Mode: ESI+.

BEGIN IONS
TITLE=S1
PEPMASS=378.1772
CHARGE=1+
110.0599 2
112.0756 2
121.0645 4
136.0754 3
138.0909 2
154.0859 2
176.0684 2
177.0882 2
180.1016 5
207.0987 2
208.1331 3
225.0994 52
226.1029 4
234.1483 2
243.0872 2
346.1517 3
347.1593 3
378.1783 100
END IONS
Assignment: Fragments with one fitting formula: 136.0754 C8H10NO+, 121.0645 C8H9O+. It comes off at 227 s.

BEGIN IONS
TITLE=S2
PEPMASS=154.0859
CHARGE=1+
67.0543 8 C5H7+
72.9370 13
81.0698 11 C6H9+
84.0807 14 C5H10N+
93.0697 7 C7H9+
95.0854 8 C7H11+
108.0807 10 C7H10N+
109.0283 20 C6H5O2+
109.1010 8
112.0757 11 C6H10NO+
113.9635 34
119.0490 10 C8H7O+
126.0911 10 C7H12NO+
127.0388 27
131.9741 22
136.0755 100 C8H10NO+
137.0231 39
154.0858 23 C8H12NO2+ precursor
END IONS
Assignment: Ion formula C8H12NO2+; adduct and structure open. A better scan would help confirm this. (p = 0.97). It comes off at 228 s.
Possible structures for C8H13NO3 [M+H-H2O]+ (probability): 0.28 1-Acetamidocyclopentanecarboxylic acid, CC(=O)NC1(C(=O)O)CCCC1; 0.72 something else

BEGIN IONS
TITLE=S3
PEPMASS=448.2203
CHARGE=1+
95.0340 2
121.0645 3
135.0414 11 C6H8NaO2+
198.1119 2
208.1327 3
210.1484 5 C12H20NO2+
224.0918 3
224.1271 4
225.0993 41 C12H14N2NaO+
226.1030 3
246.1098 4
251.1151 4
319.1409 5 C18H20N2NaO2+
320.1485 6
337.1514 100 C18H22N2NaO3+
338.1546 12
392.0659 2
448.2194 55 C24H31N3NaO4+ precursor
END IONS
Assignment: Tentative composition C24H31N3NaO4+. This ion alone may not settle the call. (p = 0.78). It comes off at 229 s.

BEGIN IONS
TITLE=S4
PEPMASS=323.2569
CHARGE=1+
71.0491 34 C4H7O+
81.0698 51 C6H9+
95.0854 60 C7H11+
99.0803 40 C6H11O+
105.0698 42 C8H9+
107.0854 46 C8H11+
109.1010 48 C8H13+
112.0755 100
121.0646 28 C8H9O+
121.1010 35 C9H13+
123.1166 42 C9H15+
135.1166 38 C10H15+
142.0497 40
147.1166 56 C11H15+
160.0602 43
201.1635 38
203.1176 48
305.2469 46 C20H33O2+
END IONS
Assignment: Ion C20H35O3+, likely [M+H]+ of C20H34O3; structure open. (p = 0.84). It comes off at 229 s.

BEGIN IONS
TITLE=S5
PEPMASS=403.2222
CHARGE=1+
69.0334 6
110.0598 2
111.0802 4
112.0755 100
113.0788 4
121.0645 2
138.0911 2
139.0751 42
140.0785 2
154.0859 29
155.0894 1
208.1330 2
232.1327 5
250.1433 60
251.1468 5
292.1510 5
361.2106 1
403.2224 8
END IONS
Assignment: Tentative formulas, best first: C22H31N2O5+ (score 0.55, explains 84%). The first would be C22H30N2O5 as [M+H]+. Assuming C22H31N2O5+: fragments: 250.1433 C14H20NO3+, 232.1327 C14H18NO2+, 154.0859 C8H12NO2+, 139.0751 C8H11O2+, 112.0755 C6H10NO+, 111.0802 C7H11O+, 69.0334 C4H5O+. It comes off at 231 s.

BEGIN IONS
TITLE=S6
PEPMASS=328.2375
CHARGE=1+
105.0697 22 C8H9+
106.0730 3
121.0646 39 C8H9O+
122.0679 2
122.0962 17 C8H12N+
123.0995 2
125.0959 2
136.0756 3
148.1116 2
164.1067 85 C10H14NO+
165.1102 7
165.1383 100 C10H17N2+
166.1418 6
178.0859 2
191.1540 5 C12H19N2+
192.1600 2
266.1768 2
328.2388 10 C20H30N3O+ precursor
END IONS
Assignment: Tentative composition C20H30N3O+. This ion alone may not settle the call. (p = 0.55). It comes off at 231 s.

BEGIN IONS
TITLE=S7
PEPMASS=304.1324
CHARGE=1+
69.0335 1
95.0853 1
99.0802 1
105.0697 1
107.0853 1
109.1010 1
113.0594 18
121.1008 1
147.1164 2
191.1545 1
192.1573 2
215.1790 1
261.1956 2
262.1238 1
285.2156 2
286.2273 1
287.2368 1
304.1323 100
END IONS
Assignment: Fragments with one fitting formula: 147.1164 C11H15+, 121.1008 C9H13+, 113.0594 C6H9O2+, 107.0853 C8H11+, 105.0697 C8H9+, 99.0802 C6H11O+, 95.0853 C7H11+. Tentative formulas, best first: C20H18NO2+ (score 0.34, explains 62%). It comes off at 231 s.

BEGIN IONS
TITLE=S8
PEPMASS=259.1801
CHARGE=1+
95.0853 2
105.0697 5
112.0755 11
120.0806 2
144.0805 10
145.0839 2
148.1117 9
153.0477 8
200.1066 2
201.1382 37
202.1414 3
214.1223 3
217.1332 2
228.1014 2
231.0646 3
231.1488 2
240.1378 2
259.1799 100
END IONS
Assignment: Fragments with one fitting formula: 148.1117 C10H14N+, 144.0805 C10H10N+, 120.0806 C8H10N+, 112.0755 C6H10NO+, 105.0697 C8H9+, 95.0853 C7H11+. Tentative formulas, best first: C16H23N2O+ (score 0.28, explains 74%). It comes off at 232 s.

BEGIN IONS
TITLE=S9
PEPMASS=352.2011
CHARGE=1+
105.0697 1
134.0598 1
159.0653 1
177.0543 1
208.1329 2 C12H18NO2+
222.1483 1
250.1432 1
279.1483 1
320.1747 37 C20H22N3O+
321.1783 5
334.2281 1
352.2008 100 C21H26N3O2+ precursor
END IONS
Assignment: Tentative composition C21H26N3O2+. (p = 0.58). It comes off at 233 s.

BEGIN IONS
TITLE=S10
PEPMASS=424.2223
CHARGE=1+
148.1118 4 C10H14N+
160.0752 5 C10H10NO+
161.0570 31
172.0753 6 C11H10NO+
189.1019 21 C11H13N2O+
194.1172 15 C11H16NO2+
202.0861 4 C12H12NO2+
206.1172 99 C12H16NO2+
207.1207 7
209.1644 30 C12H21N2O+
210.1677 5
219.1125 8 C12H15N2O2+
222.1121 5 C12H16NO3+
231.1123 100 C13H15N2O2+
232.1153 7
272.1250 7
314.1357 19
424.2229 18 C24H30N3O4+ precursor
END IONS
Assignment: Ion C24H30N3O4+, likely [M+H]+ of C24H29N3O4; structure open. (p = 0.80). It comes off at 233 s.

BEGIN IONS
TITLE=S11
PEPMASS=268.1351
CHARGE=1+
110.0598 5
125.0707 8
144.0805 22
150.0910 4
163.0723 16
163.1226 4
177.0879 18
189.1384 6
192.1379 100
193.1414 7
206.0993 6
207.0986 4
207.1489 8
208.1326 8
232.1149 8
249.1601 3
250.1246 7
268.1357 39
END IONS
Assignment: Tentative formulas, best first: C14H22NO2S+ (score 0.52, explains 55%). The first would be C14H21NO2S as [M+H]+. Assuming C14H22NO2S+: fragments: 250.1246 C14H20NOS+, 232.1149 C14H18NS+, 208.1326 C12H18NO2+, 206.0993 C12H16NS+, 192.1379 C12H18NO+, 144.0805 C10H10N+, 110.0598 C6H8NO+. It comes off at 233 s.

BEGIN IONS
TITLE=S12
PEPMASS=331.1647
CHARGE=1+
69.0334 15 C4H5O+
96.0806 9 C6H10N+
128.1068 7 C7H14NO+
152.1066 5 C9H14NO+
160.0754 18 C10H10NO+
163.0724 13
177.0880 6
180.1015 100 C10H14NO2+
181.1050 6
203.1178 6 C12H15N2O+
207.0986 5
222.1121 8 C12H16NO3+
244.1691 8 C16H22NO+
289.1539 7 C16H21N2O3+
295.0954 4
298.1907 27
299.1951 8
331.1638 9 C18H23N2O4+ precursor
END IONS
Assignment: Tentative composition C18H23N2O4+. (p = 0.57). It comes off at 235 s.

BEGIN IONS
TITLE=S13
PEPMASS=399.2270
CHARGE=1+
105.0696 10 C8H9+
110.0598 10 C6H8NO+
136.0755 21 C8H10NO+
168.1015 10 C9H14NO2+
182.1172 6 C10H16NO2+
214.1222 46 C14H16NO+
215.1259 4
219.1127 6 C12H15N2O2+
223.1075 4
226.1225 4 C15H16NO+
232.1326 26 C14H18NO2+
240.1380 22 C16H18NO+
258.1483 41 C16H20NO2+
259.1520 5
337.1586 100
338.1611 10
349.1902 15 C22H25N2O2+
367.2019 4
END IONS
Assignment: Tentative composition C23H31N2O4+. (p = 0.56). It comes off at 236 s.

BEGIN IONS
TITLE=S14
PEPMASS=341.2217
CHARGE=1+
105.0697 7 C8H9+
134.0961 4 C9H12N+
146.0961 4 C10H12N+
148.1117 6 C10H14N+
162.0911 4 C10H12NO+
164.1067 3
166.1221 2
175.1226 12 C11H15N2+
188.1065 2
190.1222 17 C12H16NO+
205.1332 3
220.1324 2
266.1772 100 C18H22N2+•
267.1806 10
299.1747 4
309.1953 36 C20H25N2O+
310.1981 4
341.2212 30 C21H29N2O2+ precursor
END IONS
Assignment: Ion C21H29N2O2+, likely [M+H]+ of C21H28N2O2; structure open. (p = 0.84). It comes off at 236 s.

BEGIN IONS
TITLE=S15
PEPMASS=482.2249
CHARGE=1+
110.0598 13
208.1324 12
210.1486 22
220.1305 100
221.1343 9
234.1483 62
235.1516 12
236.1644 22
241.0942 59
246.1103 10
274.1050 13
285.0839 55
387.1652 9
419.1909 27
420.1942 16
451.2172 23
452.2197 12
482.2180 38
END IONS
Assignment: Fragments with one fitting formula: 110.0598 C6H8NO+. It comes off at 238 s.

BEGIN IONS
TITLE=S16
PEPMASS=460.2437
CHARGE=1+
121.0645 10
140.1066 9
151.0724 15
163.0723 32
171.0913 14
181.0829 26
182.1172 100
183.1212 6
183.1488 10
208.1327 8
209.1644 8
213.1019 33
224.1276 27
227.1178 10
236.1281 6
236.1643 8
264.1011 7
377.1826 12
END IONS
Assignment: Fragments with one fitting formula: 171.0913 C11H11N2+, 140.1066 C8H14NO+, 121.0645 C8H9O+. It comes off at 238 s.

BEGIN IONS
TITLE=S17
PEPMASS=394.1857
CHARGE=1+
110.0600 11
140.1068 16
151.0724 32
153.0543 32 C8H9O3+
156.1380 40 C9H18NO+
163.0724 57
181.0829 31
182.1173 100 C10H16NO2+
182.1530 19 C11H20NO+
192.1017 17 C11H14NO2+
200.1277 23 C10H18NO3+
207.0984 12
208.1326 10 C12H18NO2+
215.1176 10
227.1174 21
308.1848 48 C17H26NO4+
334.1639 24 C18H24NO5+
377.1835 13 C20H27NO6+•
END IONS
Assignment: Tentative composition C20H28NO7+. A better scan would help confirm this. (p = 0.78). It comes off at 239 s.

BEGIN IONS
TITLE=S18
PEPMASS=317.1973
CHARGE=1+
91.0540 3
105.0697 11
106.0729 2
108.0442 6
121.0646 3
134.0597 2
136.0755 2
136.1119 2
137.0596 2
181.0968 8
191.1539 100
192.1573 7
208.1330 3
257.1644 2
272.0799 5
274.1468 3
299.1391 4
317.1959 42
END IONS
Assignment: Fragments with one fitting formula: 108.0442 C6H6NO+, 105.0697 C8H9+. It comes off at 239 s.

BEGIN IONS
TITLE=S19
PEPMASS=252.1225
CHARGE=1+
81.0698 16 C6H9+
98.0599 12 C5H8NO+
109.1010 12 C8H13+
114.0912 20 C6H12NO+
124.0391 16 C6H6NO2+
139.0387 20 C7H7O3+
163.1229 13
168.1015 14 C9H14NO2+
182.0809 14 C9H12NO3+
189.1384 41
205.1326 35
207.1494 19
210.1485 13
219.1125 12
233.1660 20
234.1482 41
236.1276 21
252.1231 100 C13H18NO4+ precursor
END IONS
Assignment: Ion formula C13H18NO4+; adduct and structure open. A better scan would help confirm this. (p = 0.95). It comes off at 241 s.

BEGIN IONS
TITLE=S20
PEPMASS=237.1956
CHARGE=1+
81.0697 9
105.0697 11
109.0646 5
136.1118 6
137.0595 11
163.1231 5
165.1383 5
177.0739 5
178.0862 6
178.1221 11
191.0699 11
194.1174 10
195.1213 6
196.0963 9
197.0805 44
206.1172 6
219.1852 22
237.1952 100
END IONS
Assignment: Mass differences fit H2O to 219.1852, C3H9N to 178.1221. Fragments with one fitting formula: 165.1383 C10H17N2+, 163.1231 C10H15N2+, 136.1118 C9H14N+, 109.0646 C7H9O+, 105.0697 C8H9+, 81.0697 C6H9+. It comes off at 242 s.

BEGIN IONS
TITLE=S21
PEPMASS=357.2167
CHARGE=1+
105.0697 21 C8H9+
134.0963 10 C9H12N+
148.1118 89 C10H14N+
161.0832 10 C10H11NO+•
165.0881 8
176.1067 26 C11H14NO+
177.0544 22 C10H9O3+
178.0855 20 C10H12NO2+
189.1385 19 C12H17N2+
190.1418 15
191.1548 12 C12H19N2+
192.1574 6
204.1016 71 C12H14NO2+
208.1329 7 C12H18NO2+
214.1223 9 C14H16NO+
236.1278 29 C13H18NO3+
326.2225 10
357.2167 100 C21H29N2O3+ precursor
END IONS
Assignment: Tentative composition C21H29N2O3+. This ion alone may not settle the call. (p = 0.87). It comes off at 243 s.

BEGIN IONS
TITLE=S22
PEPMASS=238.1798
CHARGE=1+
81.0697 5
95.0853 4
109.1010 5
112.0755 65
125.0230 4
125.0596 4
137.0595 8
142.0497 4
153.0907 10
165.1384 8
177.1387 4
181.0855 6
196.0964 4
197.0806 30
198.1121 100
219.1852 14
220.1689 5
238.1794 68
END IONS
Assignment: Tentative composition C14H24NO2+. This ion alone may not settle the call. It comes off at 248 s.

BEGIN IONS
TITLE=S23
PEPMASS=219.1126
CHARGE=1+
84.0431 2
105.0697 6 C8H9+
122.0962 1
132.0805 4
159.0914 22 C10H11N2+
159.1160 2
160.0753 100 C10H10NO+
161.0788 6
174.0909 1
177.1021 16 C10H13N2O+
178.1228 2
184.0755 1
188.1066 1
191.0698 1
201.1023 10 C12H13N2O+
202.0870 18
202.1096 4
219.1141 16 C12H15N2O2+ precursor
END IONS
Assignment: Tentatively N-Acetylserotonin, CC(=O)NCCc1c[nH]c2ccc(O)cc12 or a related isomer (C12H14N2O2, [M+H]+). Likely class: Indoles and derivatives. (p = 0.52). It comes off at 248 s.

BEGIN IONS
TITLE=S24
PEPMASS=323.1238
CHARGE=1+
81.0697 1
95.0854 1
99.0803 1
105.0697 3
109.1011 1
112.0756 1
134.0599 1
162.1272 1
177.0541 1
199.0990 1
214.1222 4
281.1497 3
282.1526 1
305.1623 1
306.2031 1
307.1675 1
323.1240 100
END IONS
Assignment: Fragments with one fitting formula: 162.1272 C11H16N+, 112.0756 C6H10NO+, 109.1011 C8H13+, 105.0697 C8H9+, 99.0803 C6H11O+, 95.0854 C7H11+, 81.0697 C6H9+. It comes off at 250 s.

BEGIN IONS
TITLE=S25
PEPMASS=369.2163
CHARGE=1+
105.0697 14 C8H9+
106.0731 1
110.0598 1
136.1119 1
144.0806 2
151.0750 2
180.1016 2
203.1176 1
205.1333 3
207.0648 2
212.1429 3
225.1146 3
240.1378 49 C16H18NO+
241.1413 6
258.1483 100 C16H20NO2+
259.1518 11
294.2062 2
369.2202 9 C22H29N2O3+ precursor
END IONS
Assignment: Ion C22H29N2O3+, likely [M+H]+ of C22H28N2O3; structure open. (p = 0.70). It comes off at 251 s.

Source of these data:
Sample origin: Alternaria
MS platform: Q Exactive
Sample metadata: material: fungal culture extract; method: C18 reverse phase, positive ESI, Q Exactive; time: 3 weeks; extract: ethyl acetate
Data set: Chemical and Genetic Fungal Diversity
Keywords: LCMS, ALTERNARIA
Accession: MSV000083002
